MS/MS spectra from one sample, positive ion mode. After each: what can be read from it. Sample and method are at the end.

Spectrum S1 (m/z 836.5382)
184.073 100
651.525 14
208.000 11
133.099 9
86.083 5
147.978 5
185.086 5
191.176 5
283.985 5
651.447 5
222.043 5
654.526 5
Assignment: Ion C46H79NO10P+, likely [M+H]+ of C46H78NO10P; structure open. Likely class: Glycerophospholipids. Estimated probability 0.84. RT = 9.6 min.
Annotated peaks: 147.978 C3H3NO4P+; 208.000 C5H7NO6P+

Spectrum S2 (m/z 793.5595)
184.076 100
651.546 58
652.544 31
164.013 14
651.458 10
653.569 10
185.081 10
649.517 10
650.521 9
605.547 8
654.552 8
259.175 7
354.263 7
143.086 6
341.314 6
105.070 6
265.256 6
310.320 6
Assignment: Tentative composition C45H79NO8P+. The selected precursor is its M+1 isotope peak. Estimated probability 0.50. RT = 9.6 min

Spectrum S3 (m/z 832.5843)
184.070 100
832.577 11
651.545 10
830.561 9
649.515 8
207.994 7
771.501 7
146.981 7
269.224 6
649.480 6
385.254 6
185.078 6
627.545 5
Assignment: Tentative composition C48H83NO8P+. This scan alone may not settle the call. RT = 9.7 min

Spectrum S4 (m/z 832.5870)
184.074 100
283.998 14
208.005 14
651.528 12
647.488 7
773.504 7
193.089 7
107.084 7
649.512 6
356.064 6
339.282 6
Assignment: Ion C48H83NO8P+, likely [M+H]+ of C48H82NO8P; structure open. Likely class: Glycerophospholipids. Estimated probability 0.81. RT = 9.9 min.
Annotated peaks: 107.084 C8H11+; 773.504 C45H74O8P+ (C3H9N lost)

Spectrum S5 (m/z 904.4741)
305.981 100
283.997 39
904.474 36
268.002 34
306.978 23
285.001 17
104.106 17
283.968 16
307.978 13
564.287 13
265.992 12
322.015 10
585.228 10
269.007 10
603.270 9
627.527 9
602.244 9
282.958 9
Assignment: Low-mass fragments fit 104.106 C5H14NO+. Possible markers: 104.106 (choline). RT = 10.0 min

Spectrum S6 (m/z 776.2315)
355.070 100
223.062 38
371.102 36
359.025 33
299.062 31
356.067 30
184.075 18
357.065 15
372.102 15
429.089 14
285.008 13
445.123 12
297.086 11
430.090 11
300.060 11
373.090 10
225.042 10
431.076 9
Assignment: Likely siloxane background ion. Estimated probability 0.95. RT = 10.2 min

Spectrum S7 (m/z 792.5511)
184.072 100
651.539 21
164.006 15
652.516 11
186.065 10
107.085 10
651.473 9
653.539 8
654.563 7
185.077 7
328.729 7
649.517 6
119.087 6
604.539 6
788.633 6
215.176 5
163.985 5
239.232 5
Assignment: Tentative composition C45H79NO8P+. Likely class: Glycerophospholipids. Estimated probability 0.89. RT = 10.7 min.
Annotated peaks: 107.085 C8H11+; 651.473 C38H68O6P+ (C7H11NO2 lost)

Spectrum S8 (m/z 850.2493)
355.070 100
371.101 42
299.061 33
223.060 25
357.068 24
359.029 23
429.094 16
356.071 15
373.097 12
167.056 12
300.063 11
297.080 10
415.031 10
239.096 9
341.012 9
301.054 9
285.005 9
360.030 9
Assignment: Likely siloxane background ion. Estimated probability 0.95. RT = 10.8 min

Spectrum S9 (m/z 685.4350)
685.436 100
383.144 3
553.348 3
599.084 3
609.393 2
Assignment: Tentative composition C42H63NaO4P+. This ion alone may not settle the call. RT = 11.8 min

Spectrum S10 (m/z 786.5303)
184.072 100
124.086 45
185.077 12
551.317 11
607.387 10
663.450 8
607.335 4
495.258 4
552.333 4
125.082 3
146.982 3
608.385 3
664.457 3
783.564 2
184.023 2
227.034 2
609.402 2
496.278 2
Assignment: Tentative composition C42H77NO10P+. This scan alone may not settle the call. Estimated probability 0.64. RT = 11.8 min

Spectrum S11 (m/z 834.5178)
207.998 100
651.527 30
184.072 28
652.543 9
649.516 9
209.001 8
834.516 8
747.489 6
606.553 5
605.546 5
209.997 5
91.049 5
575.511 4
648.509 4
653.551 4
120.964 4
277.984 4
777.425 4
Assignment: Tentative composition C44H78NNaO10P+. This ion alone may not settle the call. Estimated probability 0.73. RT = 13.2 min.
Annotated peaks: 207.998 C3H8NNaO6P+; 834.516 C44H78NNaO10P+ (precursor)

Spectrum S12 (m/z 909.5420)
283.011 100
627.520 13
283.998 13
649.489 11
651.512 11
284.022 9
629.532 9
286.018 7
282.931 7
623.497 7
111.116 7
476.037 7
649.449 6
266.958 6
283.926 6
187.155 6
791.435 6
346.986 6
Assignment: Likely the lipid PI 38:4 (C47H83O13P, [M+Na]+). This scan alone may not settle the call. Estimated probability 0.84. RT = 13.2 min.
Annotated peaks: 111.116 C8H15+

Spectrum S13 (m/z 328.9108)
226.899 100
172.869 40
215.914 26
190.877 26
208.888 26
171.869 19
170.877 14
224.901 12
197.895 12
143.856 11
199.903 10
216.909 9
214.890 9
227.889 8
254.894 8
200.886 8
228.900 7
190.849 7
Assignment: Likely inorganic or metal-containing ion. This scan alone may not settle the call. Estimated probability 0.71. RT = 13.8 min

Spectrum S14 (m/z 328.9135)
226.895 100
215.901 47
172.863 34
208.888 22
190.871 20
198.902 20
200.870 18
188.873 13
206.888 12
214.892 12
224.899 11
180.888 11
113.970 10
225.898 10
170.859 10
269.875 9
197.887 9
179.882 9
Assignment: Likely inorganic or metal-containing ion. Estimated probability 0.80. RT = 13.9 min

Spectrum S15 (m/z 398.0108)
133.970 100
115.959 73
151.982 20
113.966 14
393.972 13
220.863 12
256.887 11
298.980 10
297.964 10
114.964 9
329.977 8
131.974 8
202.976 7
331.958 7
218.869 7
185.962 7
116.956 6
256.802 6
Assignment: Likely inorganic or metal-containing ion. This scan alone may not settle the call. Estimated probability 0.76. RT = 13.9 min

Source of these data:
Mass spectrometer: maXis
Method: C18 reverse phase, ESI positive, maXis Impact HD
Run type: blank
Study: Antibiotic Mice All Tissue
Accession: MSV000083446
